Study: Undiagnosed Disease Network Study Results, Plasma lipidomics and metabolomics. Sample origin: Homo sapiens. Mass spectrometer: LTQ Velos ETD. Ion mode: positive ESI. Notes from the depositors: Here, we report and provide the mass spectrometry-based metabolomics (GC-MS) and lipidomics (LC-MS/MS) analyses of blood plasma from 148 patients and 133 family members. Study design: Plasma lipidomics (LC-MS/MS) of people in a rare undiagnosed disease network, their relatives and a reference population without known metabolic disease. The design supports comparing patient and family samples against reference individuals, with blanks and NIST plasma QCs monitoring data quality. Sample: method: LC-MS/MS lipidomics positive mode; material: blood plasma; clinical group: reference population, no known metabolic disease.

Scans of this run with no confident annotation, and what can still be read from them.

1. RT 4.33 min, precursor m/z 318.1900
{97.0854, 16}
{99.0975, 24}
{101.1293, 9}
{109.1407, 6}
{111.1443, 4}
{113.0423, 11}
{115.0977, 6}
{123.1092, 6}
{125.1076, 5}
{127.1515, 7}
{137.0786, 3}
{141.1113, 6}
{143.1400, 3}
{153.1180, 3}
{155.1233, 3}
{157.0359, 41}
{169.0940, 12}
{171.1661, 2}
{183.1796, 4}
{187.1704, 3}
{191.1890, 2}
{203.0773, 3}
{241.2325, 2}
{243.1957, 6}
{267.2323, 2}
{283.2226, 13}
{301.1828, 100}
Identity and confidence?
The ion is C15H28NO6+. This scan alone may not settle the call. Much of the strong signal is not assigned to this ion.

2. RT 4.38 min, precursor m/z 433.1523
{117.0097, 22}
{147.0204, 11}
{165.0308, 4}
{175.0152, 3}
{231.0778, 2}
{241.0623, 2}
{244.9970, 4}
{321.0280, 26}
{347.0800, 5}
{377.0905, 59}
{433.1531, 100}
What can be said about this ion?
Tentative composition C19H31O7P2+.
Structure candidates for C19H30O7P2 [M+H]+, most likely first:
- CC(C)(C)c1ccc(OP2(=O)OCC3(COP(=O)(O)C3)CO2)c(C(C)(C)C)c1 (in silico) 0.16
- not listed 0.84
Peak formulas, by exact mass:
- 433.1531 C19H31O7P2+ (precursor)
- 377.0905 C15H23O7P2+ loss of C4H8
- 347.0800 C14H21O6P2+ loss of C5H10O
- 321.0280 C11H15O7P2+ loss of C8H16
- 244.9970 C5H11O7P2+ loss of C14H20
- 175.0152 C6H8O4P+
- 165.0308 C5H10O4P+
- 147.0204 C5H8O3P+

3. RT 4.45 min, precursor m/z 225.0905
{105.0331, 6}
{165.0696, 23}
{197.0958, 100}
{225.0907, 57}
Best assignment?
[M+H-H2O]+ of C15H14O3; best candidate, uncertain: methyl 2-hydroxy-2,2-diphenylacetate, COC(=O)C(O)(c1ccccc1)c1ccccc1.
Structure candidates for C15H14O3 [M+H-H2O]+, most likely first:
- methyl 2-hydroxy-2,2-diphenylacetate, COC(=O)C(O)(c1ccccc1)c1ccccc1 0.69
- not listed 0.31
Peak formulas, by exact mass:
- 225.0907 C15H13O2+ (precursor)
- 197.0958 C14H13O+ loss of CO
- 165.0696 C13H9+ loss of C2H4O2
- 105.0331 C7H5O+ loss of C8H8O

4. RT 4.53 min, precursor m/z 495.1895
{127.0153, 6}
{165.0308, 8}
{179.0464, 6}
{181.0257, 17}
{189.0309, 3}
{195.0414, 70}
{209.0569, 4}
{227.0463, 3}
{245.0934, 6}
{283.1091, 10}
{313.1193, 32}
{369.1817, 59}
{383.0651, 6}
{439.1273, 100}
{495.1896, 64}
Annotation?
Losses from the precursor: C4H8 to 439.1273. Tentative formulas, best first: C21H37O9P2+ 0.82. If right, neutral C21H36O9P2, [M+H]+. Assuming C21H37O9P2+: main product ions: 439.1273 C17H29O9P2+, 383.0651 C13H21O9P2+, 369.1817 C19H30O5P+, 313.1193 C15H22O5P+, 283.1091 C14H20O4P+, 245.0934 C11H18O4P+, 209.0569 C7H14O5P+, 195.0414 C6H12O5P+, 181.0257 C5H10O5P+, 179.0464 C6H12O4P+, 165.0308 C5H10O4P+, 127.0153 C2H8O4P+. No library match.

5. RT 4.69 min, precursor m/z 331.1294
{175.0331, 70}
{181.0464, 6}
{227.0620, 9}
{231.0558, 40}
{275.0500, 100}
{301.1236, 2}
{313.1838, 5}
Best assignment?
Tentative composition C18H15N6O+. May be an in-source fragment.

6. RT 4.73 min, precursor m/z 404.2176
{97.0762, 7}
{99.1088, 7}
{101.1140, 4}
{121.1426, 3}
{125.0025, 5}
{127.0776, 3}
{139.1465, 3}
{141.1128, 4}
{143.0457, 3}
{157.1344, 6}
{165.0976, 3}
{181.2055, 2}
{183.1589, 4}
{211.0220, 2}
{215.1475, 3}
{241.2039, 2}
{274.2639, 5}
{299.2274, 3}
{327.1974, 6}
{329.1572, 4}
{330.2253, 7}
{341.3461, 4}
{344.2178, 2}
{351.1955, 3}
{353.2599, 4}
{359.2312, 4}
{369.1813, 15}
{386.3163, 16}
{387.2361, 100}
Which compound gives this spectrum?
Losses from the precursor: H2O + NH3 to 369.1813. Small ions: 97.0762 C5H9N2+. Formula: undetermined. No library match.

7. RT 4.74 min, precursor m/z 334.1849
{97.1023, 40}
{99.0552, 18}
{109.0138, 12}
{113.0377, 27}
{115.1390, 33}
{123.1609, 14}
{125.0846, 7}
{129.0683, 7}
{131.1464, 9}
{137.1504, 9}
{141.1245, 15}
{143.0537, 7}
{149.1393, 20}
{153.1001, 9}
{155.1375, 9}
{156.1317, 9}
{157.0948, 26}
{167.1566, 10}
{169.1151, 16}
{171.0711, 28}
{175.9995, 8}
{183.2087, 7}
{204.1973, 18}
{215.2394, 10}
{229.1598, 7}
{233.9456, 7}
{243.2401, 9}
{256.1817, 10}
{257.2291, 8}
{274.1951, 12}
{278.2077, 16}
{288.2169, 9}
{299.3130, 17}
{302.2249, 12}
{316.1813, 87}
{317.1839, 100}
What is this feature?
The ion is C15H28NO7+. This scan alone may not settle the call.

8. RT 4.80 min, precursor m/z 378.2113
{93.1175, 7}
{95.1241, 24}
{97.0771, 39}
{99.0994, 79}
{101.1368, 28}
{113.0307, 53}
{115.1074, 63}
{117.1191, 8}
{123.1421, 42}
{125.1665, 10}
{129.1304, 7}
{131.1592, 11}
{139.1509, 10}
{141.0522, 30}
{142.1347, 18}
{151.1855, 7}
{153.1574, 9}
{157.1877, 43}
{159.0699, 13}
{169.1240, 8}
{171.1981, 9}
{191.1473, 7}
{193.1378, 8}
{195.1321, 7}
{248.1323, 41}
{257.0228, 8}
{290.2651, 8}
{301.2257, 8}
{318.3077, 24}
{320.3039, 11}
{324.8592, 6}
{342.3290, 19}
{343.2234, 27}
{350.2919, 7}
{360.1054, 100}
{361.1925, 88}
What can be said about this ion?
Tentative composition C17H32NO8+. This scan alone may not settle the call. Much of the strong signal is not assigned to this ion.
